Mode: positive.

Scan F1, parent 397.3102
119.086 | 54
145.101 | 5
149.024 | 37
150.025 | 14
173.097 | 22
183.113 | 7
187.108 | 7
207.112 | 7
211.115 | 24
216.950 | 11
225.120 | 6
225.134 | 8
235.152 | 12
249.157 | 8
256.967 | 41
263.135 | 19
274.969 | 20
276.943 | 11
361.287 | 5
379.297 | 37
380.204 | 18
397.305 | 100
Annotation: Fragments with one fitting formula: 145.101 C11H13+, 119.086 C9H11+. Elutes at 179 s.

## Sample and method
Organism: Homo sapiens
Clinical group: metabolic syndrome
Time: visit 3
Material: plasma
Study: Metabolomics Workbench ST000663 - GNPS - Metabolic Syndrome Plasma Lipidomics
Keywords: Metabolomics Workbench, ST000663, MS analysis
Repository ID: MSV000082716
